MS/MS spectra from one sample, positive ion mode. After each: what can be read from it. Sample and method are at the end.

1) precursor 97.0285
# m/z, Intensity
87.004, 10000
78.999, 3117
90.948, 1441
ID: Ion C5H5O2+, likely [M+H]+ of C5H4O2; structure open. Retention time: 10.0 min.

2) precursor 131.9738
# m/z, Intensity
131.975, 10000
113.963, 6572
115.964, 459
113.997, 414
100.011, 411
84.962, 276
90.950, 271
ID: Reads as inorganic or metal-containing ion. This scan alone may not settle the call. Retention time: 10.0 min.

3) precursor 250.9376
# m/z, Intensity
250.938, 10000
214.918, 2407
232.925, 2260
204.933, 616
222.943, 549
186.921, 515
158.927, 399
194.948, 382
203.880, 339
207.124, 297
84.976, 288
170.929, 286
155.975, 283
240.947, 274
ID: Ion formula probably C7H8BrO3S+. Retention time: 10.0 min.
Peaks:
84.976 C3HOS+
186.921 C6H4BrS+
194.948 C5H8BrOS+
204.933 C6H6BrOS+
214.918 C7H4BrOS+
222.943 C6H8BrO2S+
232.925 C7H6BrO2S+
250.938 precursor

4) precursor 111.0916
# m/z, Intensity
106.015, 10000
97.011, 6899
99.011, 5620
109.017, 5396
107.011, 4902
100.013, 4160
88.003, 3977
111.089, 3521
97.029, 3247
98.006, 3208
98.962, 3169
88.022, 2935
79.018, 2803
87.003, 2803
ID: Ion formula probably C6H11N2+. This scan alone may not settle the call. Much of the strong signal is not assigned to this ion. Retention time: 10.0 min.

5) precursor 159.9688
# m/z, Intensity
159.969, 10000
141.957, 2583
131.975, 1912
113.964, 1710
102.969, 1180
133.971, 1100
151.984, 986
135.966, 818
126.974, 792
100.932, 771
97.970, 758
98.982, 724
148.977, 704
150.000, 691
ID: Reads as inorganic or metal-containing ion. This scan alone may not settle the call. Retention time: 10.0 min.

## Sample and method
Organism: Homo sapiens
MS platform: maXis
Extract: ethanol-water 1:1
Method: C18 reverse phase, ESI positive, maXis
Material: facial skin swab
Clinical group: healthy
Project: Shiseido skin samples
